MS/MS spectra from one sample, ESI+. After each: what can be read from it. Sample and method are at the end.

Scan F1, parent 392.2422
[(76.039, 100) [C2H6NO2+],(81.070, 54) [C6H9+],(91.054, 42) [C7H7+],(93.070, 44) [C7H9+],(105.070, 38) [C8H9+],(117.070, 35) [C9H9+],(131.085, 38),(171.117, 44) [C13H15+],(183.117, 47) [C14H15+],(392.248, 49)]
Tentatively the lipid FA 20:5;O2 amide of glycine (C22H33NO5, [M+H]+). Retention 304 s.

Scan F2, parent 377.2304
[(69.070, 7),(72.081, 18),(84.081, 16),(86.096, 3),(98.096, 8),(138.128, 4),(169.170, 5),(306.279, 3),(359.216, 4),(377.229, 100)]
By mass alone: 169.170 C10H21N2+, 138.128 C9H16N+, 98.096 C6H12N+, 86.096 C5H12N+, 84.081 C5H10N+, 72.081 C4H10N+, 69.070 C5H9+. Possible markers: 86.096 (leucine or isoleucine immonium), 84.081 (lysine or pipecolate immonium). Retention 278 s.

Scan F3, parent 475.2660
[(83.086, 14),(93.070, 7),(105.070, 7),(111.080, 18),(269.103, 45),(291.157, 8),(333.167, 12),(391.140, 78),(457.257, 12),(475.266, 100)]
By mass alone: 111.080 C7H11O+, 105.070 C8H9+, 93.070 C7H9+, 83.086 C6H11+. Retention 259 s.

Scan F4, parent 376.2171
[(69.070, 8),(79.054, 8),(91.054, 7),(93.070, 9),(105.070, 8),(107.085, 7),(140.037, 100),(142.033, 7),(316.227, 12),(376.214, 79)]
By mass alone: 107.085 C8H11+, 105.070 C8H9+, 93.070 C7H9+, 91.054 C7H7+, 79.054 C6H7+, 69.070 C5H9+. Retention 299 s.

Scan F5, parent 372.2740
[(67.055, 41) [C5H7+],(76.039, 33) [C2H6NO2+],(91.054, 22) [C7H7+],(95.049, 100) [C6H7O+],(109.065, 30) [C7H9O+],(117.070, 25) [C9H9+],(131.085, 21),(183.117, 20) [C14H15+],(187.111, 26) [C13H15O+],(297.185, 26)]
Best ion formula, uncertain: C20H38NO5+. Retention 283 s.
Chance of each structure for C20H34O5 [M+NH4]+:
alprostadil, CCCCCC(O)C=CC1C(O)CC(=O)C1CCCCCCC(=O)O, p=0.06
6-beta-Prostaglandin I1, CCCCCC(O)C=CC1C(O)CC2OC(CCCCC(=O)O)CC21, p=0.04
none of these, p=0.90

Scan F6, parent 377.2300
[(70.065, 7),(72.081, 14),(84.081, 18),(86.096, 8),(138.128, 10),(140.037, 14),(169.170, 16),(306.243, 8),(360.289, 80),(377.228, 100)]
By mass alone: 169.170 C10H21N2+, 138.128 C9H16N+, 86.096 C5H12N+, 84.081 C5H10N+, 72.081 C4H10N+, 70.065 C4H8N+. Possible markers: 84.081 (lysine or pipecolate immonium). Retention 301 s.

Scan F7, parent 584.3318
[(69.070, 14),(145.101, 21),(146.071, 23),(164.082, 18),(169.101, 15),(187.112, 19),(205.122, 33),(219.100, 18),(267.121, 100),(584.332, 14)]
By mass alone: 169.101 C13H13+, 146.071 C8H8N3+, 145.101 C11H13+, 69.070 C5H9+. Formula candidates: C32H46N3O7+ 0.16. Retention 270 s.

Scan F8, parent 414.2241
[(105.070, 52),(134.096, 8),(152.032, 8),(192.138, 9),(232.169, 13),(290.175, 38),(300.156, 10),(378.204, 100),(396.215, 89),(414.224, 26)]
Precursor loses H2O to 396.215, 2 H2O to 378.204. By mass alone: 134.096 C9H12N+, 105.070 C8H9+. Formula candidates: C22H33NNaO5+ 0.50. Retention 274 s.

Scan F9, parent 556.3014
[(86.096, 17) [C5H12N+],(104.107, 34) [C5H14NO+],(119.085, 8) [C9H11+],(125.000, 5),(161.096, 8) [C11H13O+],(162.066, 7),(184.073, 100),(265.105, 44) [C12H18NaO5+],(266.113, 28) [C8H22NNaO5P+],(556.300, 13) [C26H48NNaO8P+ precursor]]
Best ion formula, uncertain: C26H48NNaO8P+. Another ion of the same compound would help confirm this. Retention 275 s.

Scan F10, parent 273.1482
[(105.070, 51) [C8H9+],(117.070, 79) [C9H9+],(129.070, 53) [C10H9+],(131.085, 99),(145.101, 86) [C11H13+],(157.101, 52) [C12H13+],(159.117, 64) [C12H15+],(171.117, 69) [C13H15+],(255.174, 58),(273.149, 100) [C17H21O3+ precursor]]
Ion formula C17H21O3+; adduct and structure open. This scan alone may not settle the call. Retention 262 s.

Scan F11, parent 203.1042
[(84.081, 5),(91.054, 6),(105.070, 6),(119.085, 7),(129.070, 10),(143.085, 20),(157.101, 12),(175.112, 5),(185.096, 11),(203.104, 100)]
By mass alone: 129.070 C10H9+, 119.085 C9H11+, 105.070 C8H9+, 91.054 C7H7+, 84.081 C5H10N+. Possible markers: 91.054 (benzyl or tropylium), 84.081 (lysine or pipecolate immonium). Retention 265 s.

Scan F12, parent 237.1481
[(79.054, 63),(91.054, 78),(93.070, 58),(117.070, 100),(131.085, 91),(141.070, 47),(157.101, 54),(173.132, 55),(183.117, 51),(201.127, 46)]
Precursor loses 2 H2O to 201.127, 3 H2O to 183.117, CH2O2 + H2O to 173.132. By mass alone: 173.132 C13H17+, 117.070 C9H9+, 93.070 C7H9+, 91.054 C7H7+, 79.054 C6H7+. Possible markers: 91.054 (benzyl or tropylium). Retention 270 s.

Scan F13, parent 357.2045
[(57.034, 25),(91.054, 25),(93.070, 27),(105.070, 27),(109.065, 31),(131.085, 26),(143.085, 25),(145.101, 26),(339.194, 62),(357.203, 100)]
Precursor loses H2O to 339.194. By mass alone: 145.101 C11H13+, 143.085 C11H11+, 109.065 C7H9O+, 105.070 C8H9+, 93.070 C7H9+, 91.054 C7H7+, 57.034 C3H5O+. Possible markers: 91.054 (benzyl or tropylium). Retention 294 s.

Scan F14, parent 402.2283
[(67.055, 2),(79.054, 3),(91.054, 3),(93.070, 2),(105.070, 4) [C8H9+],(119.086, 2),(162.019, 100),(342.242, 2),(384.217, 10) [C18H35NNaO4S+ (H2O lost)],(402.231, 17) [C18H37NNaO5S+ precursor]]
Best ion formula, uncertain: C18H37NNaO5S+. Retention 289 s.

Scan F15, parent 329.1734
[(69.070, 63) [C5H9+],(79.054, 55) [C6H7+],(81.070, 74) [C6H9+],(91.054, 52) [C7H7+],(105.070, 61) [C8H9+],(109.065, 52) [C7H9O+],(131.085, 56),(214.167, 53),(256.177, 68),(313.179, 100)]
Ion formula C20H25O4+; adduct and structure open. This scan alone may not settle the call. Retention 281 s.

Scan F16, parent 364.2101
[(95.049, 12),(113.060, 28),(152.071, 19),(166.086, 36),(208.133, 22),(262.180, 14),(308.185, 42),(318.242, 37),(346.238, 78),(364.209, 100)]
By mass alone: 152.071 C8H10NO2+, 113.060 C6H9O2+, 95.049 C6H7O+. Retention 260 s.

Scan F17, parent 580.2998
[(86.096, 46) [C5H12N+],(104.107, 16) [C5H14NO+],(105.070, 6) [C8H9+],(131.085, 5),(146.982, 45) [C2H5NaO4P+],(184.073, 27),(265.105, 5) [C12H18NaO5+],(397.235, 100),(521.227, 34) [C25H39NaO8P+ (C3H9N lost)],(580.295, 9) [C28H48NNaO8P+ precursor]]
Tentatively the lipid LPC 20:5;O (C28H48NO8P, [M+Na]+). Retention 291 s.

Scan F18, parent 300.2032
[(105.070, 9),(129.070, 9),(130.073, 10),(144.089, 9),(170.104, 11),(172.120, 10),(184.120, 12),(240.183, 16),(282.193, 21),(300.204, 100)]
Ion formula C20H27O2+; adduct and structure open. What was isolated is the M+1 isotope of that ion. Retention 293 s.

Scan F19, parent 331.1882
[(79.054, 10) [C6H7+],(81.070, 12) [C6H9+],(91.054, 10) [C7H7+],(93.070, 11) [C7H9+],(95.049, 15) [C6H7O+],(105.070, 11) [C8H9+],(129.070, 11) [C10H9+],(131.085, 11),(299.200, 13),(331.189, 100) [C18H28NaO4+ precursor]]
Best ion formula, uncertain: C18H28NaO4+. Retention 305 s.

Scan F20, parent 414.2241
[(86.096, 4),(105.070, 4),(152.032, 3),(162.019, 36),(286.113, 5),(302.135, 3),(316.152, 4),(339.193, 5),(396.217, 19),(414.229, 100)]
Precursor loses C2H5NO2 to 339.193. By mass alone: 105.070 C8H9+, 86.096 C5H12N+. Retention 297 s.

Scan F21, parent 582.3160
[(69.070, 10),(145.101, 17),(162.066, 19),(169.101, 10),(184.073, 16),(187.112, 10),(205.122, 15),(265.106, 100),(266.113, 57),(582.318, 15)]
By mass alone: 169.101 C13H13+, 145.101 C11H13+, 69.070 C5H9+. Formula candidates: C28H50NNaO8P+ 0.19; C32H44N3O7+ 0.10. Retention 276 s.

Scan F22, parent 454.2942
[(105.070, 89) [C8H9+],(134.096, 2),(138.055, 1),(192.138, 100) [C12H18NO+],(232.169, 36) [C15H22NO+],(374.202, 1),(454.297, 1) [C28H40NO4+ precursor]]
Best ion formula, uncertain: C28H40NO4+. Retention 304 s.

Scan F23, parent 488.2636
[(91.054, 12) [C7H7+],(104.107, 18) [C5H14NO+],(105.070, 28) [C8H9+],(117.070, 14) [C9H9+],(125.060, 12) [C7H9O2+],(144.065, 20) [C6H10NO3+],(152.057, 50),(158.081, 18) [C7H12NO3+],(164.107, 13) [C10H14NO+],(488.263, 100) [C25H39NNaO7+ precursor]]
Best ion formula, uncertain: C25H39NNaO7+. This scan alone may not settle the call. Retention 264 s.

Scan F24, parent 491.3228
[(60.056, 11),(70.065, 53) [C4H8N+],(112.087, 20) [C5H10N3+],(115.086, 13) [C5H11N2O+],(116.071, 24) [C5H10NO2+],(158.092, 36) [C6H12N3O2+],(175.119, 32) [C6H15N4O2+],(393.250, 12) [C20H33N4O4+ (C6H10O lost)],(473.312, 11) [C26H41N4O4+ (H2O lost)],(491.323, 100) [C26H43N4O5+ precursor]]
Ion C26H43N4O5+, likely [M+H]+ of C26H42N4O5; structure open. Retention 269 s.

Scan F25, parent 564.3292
[(60.081, 5) [C3H10N+],(86.096, 18) [C5H12N+],(104.107, 81) [C5H14NO+],(125.000, 6) [C2H6O4P+],(184.073, 100) [C5H15NO4P+],(258.110, 1),(546.318, 10) [C27H49NO8P+ (H2O lost)],(564.324, 1) [C27H51NO9P+ precursor]]
Ion C27H51NO9P+, likely [M+H]+ of C27H50NO9P; structure open. Retention 293 s.

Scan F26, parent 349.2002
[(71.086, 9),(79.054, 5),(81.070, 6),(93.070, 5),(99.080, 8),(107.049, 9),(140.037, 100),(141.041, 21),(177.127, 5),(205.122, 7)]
Best ion formula, uncertain: C20H29O5+. This scan alone may not settle the call. Much of the strong signal is not assigned to this ion. Retention 266 s.

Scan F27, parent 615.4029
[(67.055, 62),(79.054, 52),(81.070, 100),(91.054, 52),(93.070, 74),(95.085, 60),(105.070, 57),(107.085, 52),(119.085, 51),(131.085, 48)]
Formula candidates: C40H55O5+ 0.58; C33H60O8P+ 0.27. If right, neutral C40H54O5, [M+H]+. Under C40H55O5+: fragments: 119.085 C9H11+, 107.085 C8H11+, 105.070 C8H9+, 95.085 C7H11+, 93.070 C7H9+, 91.054 C7H7+, 81.070 C6H9+, 79.054 C6H7+, 67.055 C5H7+. Retention 301 s.

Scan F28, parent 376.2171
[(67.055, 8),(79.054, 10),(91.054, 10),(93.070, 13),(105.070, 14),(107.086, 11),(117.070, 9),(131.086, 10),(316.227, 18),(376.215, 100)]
By mass alone: 117.070 C9H9+, 107.086 C8H11+, 105.070 C8H9+, 93.070 C7H9+, 91.054 C7H7+, 79.054 C6H7+, 67.055 C5H7+. Possible markers: 91.054 (benzyl or tropylium). Retention 276 s.

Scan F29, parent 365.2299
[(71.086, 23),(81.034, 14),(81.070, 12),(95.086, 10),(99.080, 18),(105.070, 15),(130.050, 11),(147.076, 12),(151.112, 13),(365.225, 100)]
By mass alone: 151.112 C10H15O+, 147.076 C5H11N2O3+, 130.050 C5H8NO3+, 105.070 C8H9+, 99.080 C6H11O+, 95.086 C7H11+, 81.070 C6H9+, 81.034 C5H5O+, 71.086 C5H11+. Retention 292 s.

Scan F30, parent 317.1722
[(91.054, 28) [C7H7+],(93.070, 28) [C7H9+],(97.065, 41) [C6H9O+],(105.070, 27) [C8H9+],(117.070, 31) [C9H9+],(131.085, 31),(143.085, 26) [C11H11+],(145.101, 29) [C11H13+],(299.200, 63),(317.172, 100) [C17H26NaO4+ precursor]]
Ion formula C17H26NaO4+; adduct and structure open. Another ion of the same compound would help confirm this. Retention 288 s.

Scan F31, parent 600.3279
[(60.081, 3),(86.096, 15) [C5H12N+],(104.107, 13) [C5H14NO+],(125.000, 5) [C2H6O4P+],(168.078, 2),(184.073, 100) [C5H15NO4P+]]
Ion C30H51NO9P+, likely [M+H]+ of C30H50NO9P; structure open. Likely class: Glycerophospholipids. Retention 287 s.

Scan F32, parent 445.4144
[(69.070, 19) [C5H9+],(70.065, 10) [C4H8N+],(72.081, 66) [C4H10N+],(84.081, 4) [C5H10N+],(135.117, 6) [C10H15+],(138.128, 8) [C9H16N+],(140.143, 100) [C9H18N+],(274.252, 4) [C19H32N+],(306.279, 3),(445.415, 13) [C29H53N2O+ precursor]]
[M+H]+ of C29H52N2O; best candidate, uncertain: CC(C)=CCNCCCCN(CC=C(C)C)CC1C(C)=CCC2C(C)(C)C(O)CCC12C. Retention 260 s.
Chance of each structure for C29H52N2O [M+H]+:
CC(C)=CCNCCCCN(CC=C(C)C)CC1C(C)=CCC2C(C)(C)C(O)CCC12C, p=0.58
none of these, p=0.42

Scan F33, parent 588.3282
[(60.081, 4),(86.096, 16) [C5H12N+],(104.107, 34) [C5H14NO+],(125.000, 5) [C2H6O4P+],(184.073, 100) [C5H15NO4P+],(538.291, 4)]
Best ion formula, uncertain: C29H51NO9P+. Retention 280 s.

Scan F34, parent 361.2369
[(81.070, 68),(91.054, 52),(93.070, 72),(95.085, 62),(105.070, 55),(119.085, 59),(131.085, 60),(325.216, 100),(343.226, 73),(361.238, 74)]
Precursor loses H2O to 343.226, 2 H2O to 325.216. By mass alone: 119.085 C9H11+, 105.070 C8H9+, 95.085 C7H11+, 93.070 C7H9+, 91.054 C7H7+, 81.070 C6H9+. Possible markers: 91.054 (benzyl or tropylium). Retention 293 s.

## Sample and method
Source given for the study: environmental samples
Instrument: Q Exactive
Preparation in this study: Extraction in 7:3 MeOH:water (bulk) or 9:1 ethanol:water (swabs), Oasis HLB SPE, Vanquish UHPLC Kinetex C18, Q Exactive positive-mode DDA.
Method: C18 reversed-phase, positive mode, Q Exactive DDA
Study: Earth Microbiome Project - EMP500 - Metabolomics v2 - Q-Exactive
